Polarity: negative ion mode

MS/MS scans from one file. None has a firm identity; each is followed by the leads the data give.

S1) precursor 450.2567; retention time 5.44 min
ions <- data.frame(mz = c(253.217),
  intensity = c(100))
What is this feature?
Probably LPE 16:1, C21H42NO7P, as [M-H]-.
Assigned peaks: 253.217 = C16H29O2-

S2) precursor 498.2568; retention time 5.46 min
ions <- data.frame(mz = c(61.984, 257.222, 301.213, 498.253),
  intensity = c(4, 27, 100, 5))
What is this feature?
Probably LPE 18:2, C23H44NO7P, as [M+Na-2H]-. This ion alone may not settle the call.

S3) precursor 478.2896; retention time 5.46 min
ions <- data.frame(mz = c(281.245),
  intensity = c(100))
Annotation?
Tentative composition C23H45NO7P-.

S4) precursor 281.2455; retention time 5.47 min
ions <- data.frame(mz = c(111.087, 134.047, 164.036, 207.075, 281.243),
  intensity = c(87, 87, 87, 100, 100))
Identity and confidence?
The ion is C18H33O2-. May be an in-source fragment.

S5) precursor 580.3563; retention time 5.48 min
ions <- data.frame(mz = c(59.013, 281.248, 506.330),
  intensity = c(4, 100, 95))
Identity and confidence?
Tentatively the lipid LPC 18:1 (C26H52NO7P, [M+CH3COO]-).
Assigned peaks: 281.248 = C18H33O2-

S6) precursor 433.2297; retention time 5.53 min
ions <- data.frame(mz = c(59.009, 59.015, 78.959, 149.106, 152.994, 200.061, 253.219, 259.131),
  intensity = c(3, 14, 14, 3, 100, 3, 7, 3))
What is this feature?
Tentative composition C21H38O7P-. This scan alone may not settle the call. Much of the strong signal is not assigned to this ion.

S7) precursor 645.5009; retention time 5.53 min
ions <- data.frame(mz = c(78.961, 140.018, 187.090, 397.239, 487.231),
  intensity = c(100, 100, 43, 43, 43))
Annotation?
Tentative composition C35H70N2O6P-.

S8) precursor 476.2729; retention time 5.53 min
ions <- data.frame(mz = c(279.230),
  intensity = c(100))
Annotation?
The ion is C23H43NO7P-.

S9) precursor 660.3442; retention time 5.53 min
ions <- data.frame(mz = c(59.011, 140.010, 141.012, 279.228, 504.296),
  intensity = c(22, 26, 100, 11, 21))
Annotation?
Tentative composition C32H55NO11P-. This ion alone may not settle the call.

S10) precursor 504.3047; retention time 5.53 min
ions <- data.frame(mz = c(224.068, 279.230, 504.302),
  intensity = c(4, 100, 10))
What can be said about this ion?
The ion is C25H47NO7P-. This scan alone may not settle the call.

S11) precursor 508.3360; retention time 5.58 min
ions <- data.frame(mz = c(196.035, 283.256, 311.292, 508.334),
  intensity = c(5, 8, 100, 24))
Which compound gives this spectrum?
Probably LPE 20:0, C25H52NO7P, as [M-H]-.

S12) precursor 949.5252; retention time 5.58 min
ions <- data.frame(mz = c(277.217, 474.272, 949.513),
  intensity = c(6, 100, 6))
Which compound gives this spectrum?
Probably LPE 18:3, C23H42NO7P, as [2M-H]-. This ion alone may not settle the call.

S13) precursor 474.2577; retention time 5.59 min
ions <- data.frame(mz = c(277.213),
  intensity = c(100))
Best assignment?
Probably LPE 18:3, C23H42NO7P, as [M-H]-.

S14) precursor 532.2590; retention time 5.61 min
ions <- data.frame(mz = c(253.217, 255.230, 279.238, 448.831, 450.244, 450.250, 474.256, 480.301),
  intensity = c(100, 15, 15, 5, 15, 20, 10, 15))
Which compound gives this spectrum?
Tentative composition C23H44NNaO9P-. This ion alone may not settle the call.

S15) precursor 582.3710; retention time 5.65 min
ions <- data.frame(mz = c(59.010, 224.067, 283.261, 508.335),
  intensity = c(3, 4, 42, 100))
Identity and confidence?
The ion is C28H57NO9P-. Much of the strong signal is not assigned to this ion.

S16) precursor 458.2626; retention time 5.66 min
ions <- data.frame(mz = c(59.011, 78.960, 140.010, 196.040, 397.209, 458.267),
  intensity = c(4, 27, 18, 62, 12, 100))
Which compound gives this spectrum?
Tentative composition C23H41NO6P-. This ion alone may not settle the call.
Assigned peaks: 458.267 = precursor | 78.960 = O3P-
